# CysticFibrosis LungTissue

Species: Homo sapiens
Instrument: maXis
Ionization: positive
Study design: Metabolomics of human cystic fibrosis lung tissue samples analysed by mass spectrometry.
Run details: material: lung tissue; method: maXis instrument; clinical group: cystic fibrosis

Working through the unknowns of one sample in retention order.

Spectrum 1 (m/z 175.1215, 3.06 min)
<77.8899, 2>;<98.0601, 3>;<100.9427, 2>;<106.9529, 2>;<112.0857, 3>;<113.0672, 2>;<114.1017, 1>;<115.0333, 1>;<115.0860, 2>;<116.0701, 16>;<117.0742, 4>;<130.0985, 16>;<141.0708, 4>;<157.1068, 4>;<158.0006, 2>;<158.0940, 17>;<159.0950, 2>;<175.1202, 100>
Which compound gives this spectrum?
[M+H]+ of C6H14N4O2, probably Arginine, NC(N)=NCCCC(N)C(=O)O. Class: Carboxylic acids and derivatives.
Ranked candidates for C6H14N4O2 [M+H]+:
  0.84 Arginine, NC(N)=NCCCC(N)C(=O)O
  0.16 none of these
Peak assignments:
  175.1202: C6H15N4O2+ precursor
  158.0940: C6H12N3O2+ loss of NH3
  157.1068: C6H13N4O+ loss of H2O
  130.0985: C5H12N3O+ loss of CH3NO
  116.0701: C5H10NO2+ loss of CH5N3
  115.0860: C5H11N2O+ loss of CH4N2O
  114.1017: C5H12N3+ loss of CH3NO2
  112.0857: C5H10N3+ loss of CH5NO2
  98.0601: C5H8NO+ loss of CH7N3O

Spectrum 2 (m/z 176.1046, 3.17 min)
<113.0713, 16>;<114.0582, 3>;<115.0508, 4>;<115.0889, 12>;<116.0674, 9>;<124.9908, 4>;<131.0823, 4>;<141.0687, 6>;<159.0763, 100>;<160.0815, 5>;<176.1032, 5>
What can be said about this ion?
[M+H]+ of C6H13N3O3, probably Citrulline, NC(=O)NCCCC(N)C(=O)O. Class: Carboxylic acids and derivatives.
Ranked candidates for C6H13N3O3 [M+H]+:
  0.89 Citrulline, NC(=O)NCCCC(N)C(=O)O
  0.11 none of these
Peak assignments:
  176.1032: C6H14N3O3+ precursor
  159.0763: C6H11N2O3+ loss of NH3
  131.0823: C5H11N2O2+ loss of CH3NO
  115.0508: C4H7N2O2+ loss of C2H7NO
  113.0713: C5H9N2O+ loss of CH5NO2

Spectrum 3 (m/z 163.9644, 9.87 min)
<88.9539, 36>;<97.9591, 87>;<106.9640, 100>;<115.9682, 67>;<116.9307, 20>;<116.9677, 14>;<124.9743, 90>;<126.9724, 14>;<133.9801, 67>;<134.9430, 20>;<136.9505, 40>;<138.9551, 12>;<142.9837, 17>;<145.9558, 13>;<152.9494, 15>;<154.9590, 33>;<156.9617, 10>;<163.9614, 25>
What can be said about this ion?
Reads as inorganic or metal-containing ion.

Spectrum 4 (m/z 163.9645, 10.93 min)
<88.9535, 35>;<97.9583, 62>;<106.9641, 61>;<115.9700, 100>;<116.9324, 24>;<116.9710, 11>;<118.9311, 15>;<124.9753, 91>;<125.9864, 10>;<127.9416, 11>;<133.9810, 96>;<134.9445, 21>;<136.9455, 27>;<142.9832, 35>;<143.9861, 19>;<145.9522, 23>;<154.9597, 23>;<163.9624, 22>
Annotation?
Reads as inorganic or metal-containing ion.

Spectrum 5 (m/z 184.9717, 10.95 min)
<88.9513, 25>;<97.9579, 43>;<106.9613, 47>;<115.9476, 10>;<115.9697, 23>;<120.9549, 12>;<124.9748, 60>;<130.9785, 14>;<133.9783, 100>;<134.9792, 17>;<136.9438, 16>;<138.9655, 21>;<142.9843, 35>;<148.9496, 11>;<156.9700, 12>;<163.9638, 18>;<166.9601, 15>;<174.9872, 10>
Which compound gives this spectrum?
Reads as inorganic or metal-containing ion.

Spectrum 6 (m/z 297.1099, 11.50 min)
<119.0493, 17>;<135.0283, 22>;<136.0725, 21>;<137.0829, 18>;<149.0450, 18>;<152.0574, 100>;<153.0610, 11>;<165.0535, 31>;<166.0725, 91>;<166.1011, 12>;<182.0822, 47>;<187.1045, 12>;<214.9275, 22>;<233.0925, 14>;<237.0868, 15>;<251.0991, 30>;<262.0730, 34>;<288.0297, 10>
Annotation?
Best ion formula, uncertain: C13H17N2O6+.
Ranked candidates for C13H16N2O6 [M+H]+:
  0.34 Aspartyltyrosine, NC(CC(=O)O)C(=O)NC(Cc1ccc(O)cc1)C(=O)O
  0.06 NC(CC(=O)NC(Cc1ccc(O)cc1)C(=O)O)C(=O)O
  0.60 none of these
Peak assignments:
  262.0730: C13H12NO5+ loss of H2O + NH3
  237.0868: C11H13N2O4+ loss of C2H4O2
  233.0925: C12H13N2O3+ loss of CH2O2 + H2O
  182.0822: C9H12NO3+ loss of C4H5NO3
  166.0725: C5H12NO5+ loss of C8H5NO
  165.0535: C9H9O3+ loss of C4H8N2O3
  149.0450: C5H9O5+ loss of C8H8N2O
  135.0283: C4H7O5+ loss of C9H10N2O
  119.0493: C8H7O+ loss of C5H10N2O5

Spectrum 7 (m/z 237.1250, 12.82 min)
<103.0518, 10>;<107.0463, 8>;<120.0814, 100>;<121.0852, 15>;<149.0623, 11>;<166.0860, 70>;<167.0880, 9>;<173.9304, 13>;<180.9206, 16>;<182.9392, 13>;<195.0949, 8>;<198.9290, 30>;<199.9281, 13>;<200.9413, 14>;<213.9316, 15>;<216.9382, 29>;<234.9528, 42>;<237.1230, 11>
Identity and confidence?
Likely formula C12H16N2O3 ([M+H]+, ion C12H17N2O3+).

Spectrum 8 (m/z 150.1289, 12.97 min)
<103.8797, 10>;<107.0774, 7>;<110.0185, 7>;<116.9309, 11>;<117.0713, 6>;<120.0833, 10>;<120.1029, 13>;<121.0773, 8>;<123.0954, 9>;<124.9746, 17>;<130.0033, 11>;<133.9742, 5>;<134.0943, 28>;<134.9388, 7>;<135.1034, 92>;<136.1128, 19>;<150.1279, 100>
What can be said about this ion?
Best ion formula, uncertain: C10H16N+. A better scan would help confirm this.
Peak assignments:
  150.1279: C10H16N+ precursor
  136.1128: C9H14N+ loss of CH2

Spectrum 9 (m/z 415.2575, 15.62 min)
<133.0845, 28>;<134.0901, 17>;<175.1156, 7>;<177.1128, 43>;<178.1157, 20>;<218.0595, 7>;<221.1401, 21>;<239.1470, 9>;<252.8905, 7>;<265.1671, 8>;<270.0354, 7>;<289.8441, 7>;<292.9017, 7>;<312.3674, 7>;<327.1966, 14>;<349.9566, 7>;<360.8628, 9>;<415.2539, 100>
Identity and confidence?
[M+H]+ of C18H38O10, probably Nonaethylene glycol, OCCOCCOCCOCCOCCOCCOCCOCCOCCO.

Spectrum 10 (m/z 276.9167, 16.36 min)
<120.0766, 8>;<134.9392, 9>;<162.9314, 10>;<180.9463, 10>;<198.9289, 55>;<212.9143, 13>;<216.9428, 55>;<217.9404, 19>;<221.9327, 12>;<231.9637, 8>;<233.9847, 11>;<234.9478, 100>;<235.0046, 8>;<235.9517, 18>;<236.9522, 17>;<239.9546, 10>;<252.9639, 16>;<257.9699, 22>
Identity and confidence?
Reads as inorganic or metal-containing ion.

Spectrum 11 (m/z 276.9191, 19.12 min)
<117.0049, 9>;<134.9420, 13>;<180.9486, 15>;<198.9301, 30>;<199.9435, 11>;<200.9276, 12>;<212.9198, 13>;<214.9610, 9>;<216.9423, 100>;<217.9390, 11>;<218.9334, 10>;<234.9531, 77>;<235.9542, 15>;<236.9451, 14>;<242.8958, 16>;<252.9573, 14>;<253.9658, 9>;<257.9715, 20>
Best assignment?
Reads as inorganic or metal-containing ion.

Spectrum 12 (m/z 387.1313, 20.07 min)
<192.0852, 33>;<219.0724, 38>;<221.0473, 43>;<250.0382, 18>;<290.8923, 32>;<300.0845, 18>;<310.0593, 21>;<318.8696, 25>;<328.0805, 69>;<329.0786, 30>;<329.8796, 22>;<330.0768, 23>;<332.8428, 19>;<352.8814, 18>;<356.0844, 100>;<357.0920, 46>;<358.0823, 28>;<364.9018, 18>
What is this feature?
Axitinib, CNC(=O)c1ccccc1Sc1ccc2c(C=Cc3ccccn3)[nH]nc2c1; C22H18N4OS, [M+H]+. No standard was run.

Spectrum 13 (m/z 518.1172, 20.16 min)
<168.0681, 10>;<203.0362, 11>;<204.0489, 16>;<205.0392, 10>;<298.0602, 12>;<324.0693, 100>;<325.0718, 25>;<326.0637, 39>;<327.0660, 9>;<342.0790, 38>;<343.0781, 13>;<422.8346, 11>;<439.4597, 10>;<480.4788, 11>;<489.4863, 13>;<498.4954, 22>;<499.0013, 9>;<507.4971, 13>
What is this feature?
Best ion formula, uncertain: C24H22ClFN3O7+.
Ranked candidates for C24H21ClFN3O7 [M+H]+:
  0.40 1-hydroxymidazolam beta-glucuronide, O=C(O)C1OC(OCc2ncc3n2-c2ccc(Cl)cc2C(c2ccccc2F)=NC3)C(O)C(O)C1O
  0.10 O=C(O)C1OC(OCc2cnc3n2-c2ccc(Cl)cc2C(c2ccccc2F)=NC3)C(O)C(O)C1O
  0.09 4-hydroxymidazolam beta-glucuronide, Cc1ncc2n1-c1ccc(Cl)cc1C(c1ccccc1F)=NC2OC1OC(C(=O)O)C(O)C(O)C1O
  0.41 none of these
Peak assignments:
  204.0489: C7H10NO6+

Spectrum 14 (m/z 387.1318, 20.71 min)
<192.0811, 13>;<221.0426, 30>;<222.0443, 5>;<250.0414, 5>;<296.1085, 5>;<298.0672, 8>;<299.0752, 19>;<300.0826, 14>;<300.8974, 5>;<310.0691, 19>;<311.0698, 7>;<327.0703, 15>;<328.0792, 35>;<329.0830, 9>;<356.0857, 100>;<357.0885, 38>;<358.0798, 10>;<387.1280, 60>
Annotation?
[M+H]+ of C22H18N4OS, probably Axitinib, CNC(=O)c1ccccc1Sc1ccc2c(C=Cc3ccccn3)[nH]nc2c1. Class: Thioethers.
Ranked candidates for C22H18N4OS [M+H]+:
  0.79 Axitinib, CNC(=O)c1ccccc1Sc1ccc2c(C=Cc3ccccn3)[nH]nc2c1
  0.21 none of these
Peak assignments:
  387.1280: C22H19N4OS+ precursor
  356.0857: C21H14N3OS+ loss of CH5N
  328.0792: C21H14NOS+ loss of CH5N3
  327.0703: C19H11N4S+ loss of C3H8O
  310.0691: C21H12NS+ loss of CH7N3O
  300.0826: C20H14NS+ loss of C2H5N3O
  298.0672: C20H12NS+ loss of C2H7N3O
  221.0426: C15H9S+ loss of C7H10N4O
  192.0811: C14H10N+ loss of C8H9N3OS

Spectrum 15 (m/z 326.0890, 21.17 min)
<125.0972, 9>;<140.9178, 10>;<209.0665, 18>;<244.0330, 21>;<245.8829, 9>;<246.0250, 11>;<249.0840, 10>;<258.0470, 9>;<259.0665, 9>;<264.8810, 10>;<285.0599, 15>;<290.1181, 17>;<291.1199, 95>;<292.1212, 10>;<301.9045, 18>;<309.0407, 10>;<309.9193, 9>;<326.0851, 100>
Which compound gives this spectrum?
[M+H]+ of C18H13ClFN3; best candidate, uncertain: Midazolam, Cc1ncc2n1-c1ccc(Cl)cc1C(c1ccccc1F)=NC2. Class: Benzodiazepines.
Ranked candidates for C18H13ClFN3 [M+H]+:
  0.58 Midazolam, Cc1ncc2n1-c1ccc(Cl)cc1C(c1ccccc1F)=NC2
  0.42 none of these
Peak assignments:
  326.0851: C18H14ClFN3+ precursor
  285.0599: C16H11ClFN2+ loss of C2H3N
  259.0665: C16H13ClF+ loss of C2HN3
  258.0470: C15H10ClFN+ loss of C3H4N2
  249.0840: C16H10FN2+ loss of C2H4ClN
  246.0250: C12H6ClFN3+ loss of C6H8
  244.0330: C14H8ClFN+ loss of C4H6N2

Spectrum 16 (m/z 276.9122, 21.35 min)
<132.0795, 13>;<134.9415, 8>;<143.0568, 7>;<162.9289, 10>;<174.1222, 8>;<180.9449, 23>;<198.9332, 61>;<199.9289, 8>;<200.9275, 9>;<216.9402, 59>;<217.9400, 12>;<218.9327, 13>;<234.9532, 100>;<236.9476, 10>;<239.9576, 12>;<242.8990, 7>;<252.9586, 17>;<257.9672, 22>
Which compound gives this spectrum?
Reads as inorganic or metal-containing ion.

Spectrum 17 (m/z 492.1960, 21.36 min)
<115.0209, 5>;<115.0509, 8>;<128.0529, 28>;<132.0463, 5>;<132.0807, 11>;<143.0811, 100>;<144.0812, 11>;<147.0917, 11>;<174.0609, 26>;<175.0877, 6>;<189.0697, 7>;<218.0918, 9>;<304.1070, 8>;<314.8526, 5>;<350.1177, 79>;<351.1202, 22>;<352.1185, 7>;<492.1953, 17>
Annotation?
[M+H]+ of C22H29N5O6S, probably CCN1CCN(C(=O)NC(C(=O)NCC2NC(C(=O)O)C(C)(C)S2)c2ccccc2)C(=O)C1=O. Class: Carboxylic acids and derivatives.
Ranked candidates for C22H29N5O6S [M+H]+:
  0.75 CCN1CCN(C(=O)NC(C(=O)NCC2NC(C(=O)O)C(C)(C)S2)c2ccccc2)C(=O)C1=O
  0.25 none of these
Peak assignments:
  492.1953: C22H30N5O6S+ precursor
  218.0918: C11H12N3O2+
  175.0877: C10H11N2O+
  147.0917: C9H11N2+
  144.0812: C10H10N+
  143.0811: C6H11N2O2+
  132.0807: C9H10N+
  128.0529: C6H10NS+
  115.0509: C4H7N2O2+
  115.0209: C5H7OS+

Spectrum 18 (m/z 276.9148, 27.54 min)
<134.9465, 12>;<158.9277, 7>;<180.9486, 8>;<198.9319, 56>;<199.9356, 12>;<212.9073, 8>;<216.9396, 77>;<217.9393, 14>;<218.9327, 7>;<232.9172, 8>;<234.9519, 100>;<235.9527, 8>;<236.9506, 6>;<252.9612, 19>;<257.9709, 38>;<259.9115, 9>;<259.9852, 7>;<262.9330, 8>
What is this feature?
Reads as inorganic or metal-containing ion.

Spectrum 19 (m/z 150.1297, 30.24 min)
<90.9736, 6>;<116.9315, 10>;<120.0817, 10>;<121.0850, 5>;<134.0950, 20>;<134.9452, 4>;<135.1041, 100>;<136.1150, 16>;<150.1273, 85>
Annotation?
Best ion formula, uncertain: C10H16N+.
Peak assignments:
  150.1273: C10H16N+ precursor
  134.0950: C9H12N+ loss of CH4
  120.0817: C8H10N+ loss of C2H6

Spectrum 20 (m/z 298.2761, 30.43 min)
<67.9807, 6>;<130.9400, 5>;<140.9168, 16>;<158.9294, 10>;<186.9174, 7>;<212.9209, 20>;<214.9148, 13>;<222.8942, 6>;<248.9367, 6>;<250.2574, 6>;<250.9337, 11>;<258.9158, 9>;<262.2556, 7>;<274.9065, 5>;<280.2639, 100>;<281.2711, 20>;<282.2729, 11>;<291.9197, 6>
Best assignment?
Best ion formula, uncertain: C18H36NO2+.
Peak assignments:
  280.2639: C18H34NO+ loss of H2O
  262.2556: C18H32N+ loss of 2 H2O

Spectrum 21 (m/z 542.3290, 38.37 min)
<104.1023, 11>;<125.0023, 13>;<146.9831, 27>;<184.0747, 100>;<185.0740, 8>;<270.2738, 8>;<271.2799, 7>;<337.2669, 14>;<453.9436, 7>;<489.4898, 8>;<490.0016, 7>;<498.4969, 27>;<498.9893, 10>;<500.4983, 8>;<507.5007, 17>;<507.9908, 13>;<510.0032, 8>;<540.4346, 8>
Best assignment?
Best ion formula, uncertain: C28H49NO7P+. Class: Glycerophospholipids.
Peak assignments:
  146.9831: C4H4O4P+

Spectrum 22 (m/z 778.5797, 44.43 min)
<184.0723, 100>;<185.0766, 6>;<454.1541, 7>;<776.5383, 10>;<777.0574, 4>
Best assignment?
Best ion formula, uncertain: C45H81NO7P+.
Peak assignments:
  184.0723: C5H15NO4P+

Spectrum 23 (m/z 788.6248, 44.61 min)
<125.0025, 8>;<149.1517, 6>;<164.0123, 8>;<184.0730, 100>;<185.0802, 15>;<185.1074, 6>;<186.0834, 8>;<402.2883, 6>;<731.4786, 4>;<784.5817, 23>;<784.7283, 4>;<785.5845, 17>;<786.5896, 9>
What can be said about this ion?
Likely formula C44H86NO8P ([M+H]+, ion C44H87NO8P+). Class: Glycerophospholipids.
Peak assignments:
  185.0802: C9H13O4+
  184.0730: C5H15NO4P+

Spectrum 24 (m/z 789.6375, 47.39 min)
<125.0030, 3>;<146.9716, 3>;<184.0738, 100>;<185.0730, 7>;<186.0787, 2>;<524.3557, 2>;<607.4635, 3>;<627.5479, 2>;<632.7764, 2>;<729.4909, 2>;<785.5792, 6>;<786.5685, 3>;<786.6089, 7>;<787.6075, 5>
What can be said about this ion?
Best ion formula, uncertain: C44H90N2O7P+.

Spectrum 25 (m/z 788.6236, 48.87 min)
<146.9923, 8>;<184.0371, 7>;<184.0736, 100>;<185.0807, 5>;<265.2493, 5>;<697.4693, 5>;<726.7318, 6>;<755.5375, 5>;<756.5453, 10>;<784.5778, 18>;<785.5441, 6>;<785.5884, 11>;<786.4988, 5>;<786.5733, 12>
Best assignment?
Likely formula C44H86NO8P ([M+H]+, ion C44H87NO8P+). Class: Glycerophospholipids.
Peak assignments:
  185.0807: C9H13O4+
  184.0736: C5H15NO4P+
  184.0371: C4H11NO5P+
